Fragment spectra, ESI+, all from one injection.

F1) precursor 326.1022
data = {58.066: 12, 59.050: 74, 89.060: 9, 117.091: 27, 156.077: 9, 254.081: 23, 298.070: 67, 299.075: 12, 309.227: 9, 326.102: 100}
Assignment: Likely formula C18H15NO5 ([M+H]+, ion C18H16NO5+). This scan alone may not settle the call. Estimated probability 0.74. Observed at 2.4 min.
Peak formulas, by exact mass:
326.102 precursor
298.070 C16H12NO5+ loss of C2H4
254.081 C15H12NO3+ loss of C3H4O2
59.050 C3H7O+
58.066 C3H8N+

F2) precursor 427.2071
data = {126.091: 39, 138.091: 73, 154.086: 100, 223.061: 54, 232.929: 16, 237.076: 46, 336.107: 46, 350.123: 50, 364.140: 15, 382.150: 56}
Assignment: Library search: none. No formula scored well. Precursor loses C2H7N to 382.150. Observed at 2.4 min.

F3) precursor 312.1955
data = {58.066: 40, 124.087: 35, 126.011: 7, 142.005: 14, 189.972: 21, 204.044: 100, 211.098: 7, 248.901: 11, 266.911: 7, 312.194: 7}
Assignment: Tentative composition C20H26NO2+. Some main peaks are unassigned, so the spectrum may be mixed. Observed at 2.5 min.

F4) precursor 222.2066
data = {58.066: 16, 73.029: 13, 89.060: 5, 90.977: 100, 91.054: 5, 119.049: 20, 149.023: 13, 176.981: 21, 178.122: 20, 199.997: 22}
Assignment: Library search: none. No formula scored well. Observed at 2.5 min.

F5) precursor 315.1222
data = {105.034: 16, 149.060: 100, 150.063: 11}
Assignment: [M+H]+ of C18H18O5, probably Diethylene glycol dibenzoate, O=C(OCCOCCOC(=O)c1ccccc1)c1ccccc1. Estimated probability 0.84. Observed at 2.4 min.
Peak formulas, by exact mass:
149.060 C9H9O2+ (*CCOC(=O)c1ccccc1)
105.034 C7H5O+ benzoyl
Candidates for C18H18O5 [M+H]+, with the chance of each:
Diethylene glycol dibenzoate, O=C(OCCOCCOC(=O)c1ccccc1)c1ccccc1 (0.84)
something else (0.16)

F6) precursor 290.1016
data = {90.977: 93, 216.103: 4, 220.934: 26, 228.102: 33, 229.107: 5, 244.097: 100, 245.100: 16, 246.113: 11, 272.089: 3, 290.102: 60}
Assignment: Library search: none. No formula scored well. Precursor loses CO2 to 246.113, CH2O2 to 244.097. Observed at 2.4 min.

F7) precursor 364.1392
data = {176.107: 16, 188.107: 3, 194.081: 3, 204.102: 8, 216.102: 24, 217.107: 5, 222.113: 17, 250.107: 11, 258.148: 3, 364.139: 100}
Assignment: Tentative composition C18H22NO7+. Estimated probability 0.73. Observed at 2.5 min.
Peak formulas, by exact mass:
364.139 precursor
258.148 C16H20NO2+
250.107 C13H16NO4+
222.113 C12H16NO3+
216.102 C13H14NO2+
204.102 C12H14NO2+
194.081 C10H12NO3+
188.107 C12H14NO+
176.107 C11H14NO+

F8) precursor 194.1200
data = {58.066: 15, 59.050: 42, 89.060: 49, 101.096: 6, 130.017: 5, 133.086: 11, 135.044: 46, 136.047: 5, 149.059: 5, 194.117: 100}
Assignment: Likely formula C11H15NO2 ([M+H]+, ion C11H16NO2+). Estimated probability 0.84. Observed at 2.5 min.
Peak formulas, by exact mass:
194.117 precursor
149.059 C9H9O2+ loss of C2H7N
135.044 C8H7O2+ loss of C3H9N
101.096 C6H13O+ loss of C5H3NO
59.050 C3H7O+
58.066 C3H8N+

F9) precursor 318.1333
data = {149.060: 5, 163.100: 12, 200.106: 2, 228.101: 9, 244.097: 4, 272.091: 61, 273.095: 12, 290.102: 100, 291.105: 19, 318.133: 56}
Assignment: Likely formula C17H19NO5 ([M+H]+, ion C17H20NO5+). Estimated probability 0.88. Observed at 2.4 min.
Peak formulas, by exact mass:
318.133 precursor
290.102 C15H16NO5+ loss of C2H4
272.091 C15H14NO4+ loss of C2H6O
244.097 C14H14NO3+ loss of C3H6O2
228.101 C14H14NO2+ loss of C3H6O3
149.060 C9H9O2+

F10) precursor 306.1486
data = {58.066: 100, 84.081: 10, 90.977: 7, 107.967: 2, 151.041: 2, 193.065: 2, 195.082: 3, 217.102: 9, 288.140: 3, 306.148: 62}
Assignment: Tentative composition C20H20NO2+. Estimated probability 0.57. Observed at 2.4 min.
Peak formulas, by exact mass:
306.148 precursor
217.102 C17H13+ loss of C3H7NO2
84.081 C5H10N+
58.066 C3H8N+

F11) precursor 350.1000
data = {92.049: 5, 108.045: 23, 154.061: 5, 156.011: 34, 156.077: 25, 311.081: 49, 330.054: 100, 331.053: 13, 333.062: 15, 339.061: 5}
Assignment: Tentative composition C18H17NNaO5+. This ion alone may not settle the call. Some main peaks are unassigned, so the spectrum may be mixed. Observed at 2.6 min.

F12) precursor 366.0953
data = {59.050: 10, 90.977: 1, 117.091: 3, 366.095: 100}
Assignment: Likely formula C18H17NO6 ([M+Na]+, ion C18H17NNaO6+). This ion alone may not settle the call. Estimated probability 0.72. Observed at 2.7 min.
Peak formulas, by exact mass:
366.095 precursor
59.050 C3H7O+

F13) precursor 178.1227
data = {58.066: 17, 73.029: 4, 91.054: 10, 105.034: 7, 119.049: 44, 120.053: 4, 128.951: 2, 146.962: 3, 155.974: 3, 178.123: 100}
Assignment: Likely formula C11H16NO ([M]+, ion C11H16NO+). Estimated probability 0.84. Observed at 2.6 min.
Peak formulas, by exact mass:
178.123 precursor
119.049 C8H7O+ loss of C3H9N
105.034 C7H5O+ loss of C4H11N
91.054 C7H7+ loss of C4H9NO
58.066 C3H8N+
Candidates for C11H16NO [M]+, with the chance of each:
trimethyl(phenacyl)azanium, C[N+](C)(C)CC(=O)c1ccccc1 (0.53)
something else (0.47)

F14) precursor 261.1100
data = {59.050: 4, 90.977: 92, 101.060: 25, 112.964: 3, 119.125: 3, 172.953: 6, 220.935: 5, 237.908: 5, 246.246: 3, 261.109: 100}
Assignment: Tentative composition C13H18NaO4+. This ion alone may not settle the call. Observed at 2.4 min.

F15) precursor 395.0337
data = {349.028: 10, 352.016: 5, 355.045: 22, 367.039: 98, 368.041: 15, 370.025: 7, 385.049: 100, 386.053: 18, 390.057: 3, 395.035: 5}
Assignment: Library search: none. No formula scored well. Precursor loses CO to 367.039, CH2O2 to 349.028. Observed at 2.6 min.

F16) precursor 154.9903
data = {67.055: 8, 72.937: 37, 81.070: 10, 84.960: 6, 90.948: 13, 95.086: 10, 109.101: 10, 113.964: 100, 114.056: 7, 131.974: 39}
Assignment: Reads as iron adduct ion (FeC4H7N2O+). Estimated probability 0.96. Observed at 2.5 min.

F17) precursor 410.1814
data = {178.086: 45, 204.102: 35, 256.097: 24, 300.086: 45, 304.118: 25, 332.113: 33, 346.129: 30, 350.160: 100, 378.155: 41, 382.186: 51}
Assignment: Likely formula C20H27NO8 ([M+H]+, ion C20H28NO8+). Estimated probability 0.85. Observed at 2.7 min.
Peak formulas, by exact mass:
382.186 C19H28NO7+ loss of CO
378.155 C19H24NO7+ loss of CH4O
350.160 C18H24NO6+ loss of C2H4O2
346.129 C18H20NO6+ loss of C2H8O2
332.113 C17H18NO6+ loss of C3H10O2
304.118 C16H18NO5+
204.102 C12H14NO2+
178.086 C10H12NO2+

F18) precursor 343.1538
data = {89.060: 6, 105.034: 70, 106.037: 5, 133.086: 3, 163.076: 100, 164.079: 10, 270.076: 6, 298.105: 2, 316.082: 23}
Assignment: [M+H]+ of C20H22O5; best candidate, uncertain: Di(propylene glycol) dibenzoate, CC(COCC(C)OC(=O)c1ccccc1)OC(=O)c1ccccc1. Class: Benzene and substituted derivatives. Estimated probability 0.60. Observed at 2.5 min.
Peak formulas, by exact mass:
163.076 C10H11O2+
105.034 C7H5O+
Candidates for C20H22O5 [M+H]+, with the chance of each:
Di(propylene glycol) dibenzoate, CC(COCC(C)OC(=O)c1ccccc1)OC(=O)c1ccccc1 (0.60)
2-(2-benzoyloxypropoxy)propyl benzoate, CC(COC(=O)c1ccccc1)OCC(C)OC(=O)c1ccccc1 (0.11)
3-(3-benzoyloxypropoxy)propyl benzoate, O=C(OCCCOCCCOC(=O)c1ccccc1)c1ccccc1 (0.10)
2-(1-benzoyloxypropan-2-yloxy)propyl benzoate, CC(COC(=O)c1ccccc1)OC(C)COC(=O)c1ccccc1 (0.09)
something else (0.10)

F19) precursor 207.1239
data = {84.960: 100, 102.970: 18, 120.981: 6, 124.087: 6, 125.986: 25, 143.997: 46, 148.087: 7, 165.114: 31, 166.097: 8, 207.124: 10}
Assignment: Tentative composition C10H15N4O+. The call may need more than this one scan. Some main peaks are unassigned, so the spectrum may be mixed. Observed at 2.4 min.

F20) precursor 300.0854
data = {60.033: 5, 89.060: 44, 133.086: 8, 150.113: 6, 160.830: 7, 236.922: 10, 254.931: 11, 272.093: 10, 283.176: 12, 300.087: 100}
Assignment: Tentative composition C16H14NO5+. The call may need more than this one scan. Observed at 2.6 min.

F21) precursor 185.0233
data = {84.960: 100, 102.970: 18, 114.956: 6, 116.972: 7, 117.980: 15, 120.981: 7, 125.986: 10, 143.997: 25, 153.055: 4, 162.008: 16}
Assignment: Reads as calcium adduct ion (CaC5H9N2O3+). Estimated probability 0.93. Observed at 2.4 min.

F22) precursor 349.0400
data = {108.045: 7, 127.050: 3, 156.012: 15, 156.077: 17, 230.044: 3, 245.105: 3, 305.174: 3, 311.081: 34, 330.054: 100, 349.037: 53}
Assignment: Tentative composition C12H14KN4O4S+. Some main peaks are unassigned, so the spectrum may be mixed. Observed at 2.6 min.

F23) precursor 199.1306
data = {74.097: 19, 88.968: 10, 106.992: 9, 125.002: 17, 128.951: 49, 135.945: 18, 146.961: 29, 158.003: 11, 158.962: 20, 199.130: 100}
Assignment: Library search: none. No formula scored well. Small ions: 74.097 C4H12N+. Observed at 2.5 min.

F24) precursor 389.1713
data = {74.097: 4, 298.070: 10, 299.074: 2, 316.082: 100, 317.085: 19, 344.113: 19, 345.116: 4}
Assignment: Tentative composition C20H25N2O6+. Estimated probability 0.55. Observed at 2.7 min.
Peak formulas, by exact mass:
344.113 C18H18NO6+ loss of C2H7N
316.082 C16H14NO6+ loss of C4H11N

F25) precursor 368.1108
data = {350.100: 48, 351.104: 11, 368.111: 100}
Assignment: Tentative composition C18H19NNaO6+. This scan alone may not settle the call. Estimated probability 0.70. Observed at 2.5 min.
Peak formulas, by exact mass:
368.111 precursor
350.100 C18H17NNaO5+ loss of H2O

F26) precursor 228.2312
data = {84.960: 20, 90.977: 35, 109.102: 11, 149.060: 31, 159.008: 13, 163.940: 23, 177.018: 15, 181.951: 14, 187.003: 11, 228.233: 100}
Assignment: Tentative composition C14H30NO+. This scan alone may not settle the call. Some main peaks are unassigned, so the spectrum may be mixed. Observed at 2.5 min.

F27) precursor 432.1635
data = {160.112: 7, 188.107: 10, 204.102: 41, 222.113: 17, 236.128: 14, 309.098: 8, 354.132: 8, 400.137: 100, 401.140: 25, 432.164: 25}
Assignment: Likely formula C20H27NO8 ([M+Na]+, ion C20H27NNaO8+). This ion alone may not settle the call. Estimated probability 0.78. Observed at 2.7 min.
Peak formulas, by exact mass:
432.164 precursor
400.137 C19H23NNaO7+ loss of CH4O
309.098 C15H17O7+
236.128 C13H18NO3+
222.113 C12H16NO3+
204.102 C12H14NO2+
188.107 C12H14NO+
160.112 C11H14N+

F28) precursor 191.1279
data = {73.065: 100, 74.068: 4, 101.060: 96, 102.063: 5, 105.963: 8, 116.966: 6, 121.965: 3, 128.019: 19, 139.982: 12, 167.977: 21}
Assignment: Likely formula C9H18O4 ([M+H]+, ion C9H19O4+). Estimated probability 0.87. Observed at 2.4 min.
Peak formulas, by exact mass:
101.060 C5H9O2+ loss of C4H10O2
73.065 C4H9O+
Candidates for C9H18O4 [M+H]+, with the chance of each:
1-(1-methoxypropan-2-yloxy)propan-2-yl acetate, COCC(C)OCC(C)OC(C)=O (0.24)
something else (0.76)

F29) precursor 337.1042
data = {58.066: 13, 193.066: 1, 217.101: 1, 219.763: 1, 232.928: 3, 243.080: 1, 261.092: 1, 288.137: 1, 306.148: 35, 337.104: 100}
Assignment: The ion is C18H18NaO5+. This scan alone may not settle the call. Observed at 2.5 min.

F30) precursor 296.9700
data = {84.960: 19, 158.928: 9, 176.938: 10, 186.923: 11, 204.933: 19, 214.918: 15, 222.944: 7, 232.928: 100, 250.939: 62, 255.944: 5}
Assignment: Reads as inorganic or metal-containing ion. Estimated probability 0.80. Observed at 2.5 min.

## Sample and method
Organism or sample type: Homo sapiens
MS platform: Q Exactive
This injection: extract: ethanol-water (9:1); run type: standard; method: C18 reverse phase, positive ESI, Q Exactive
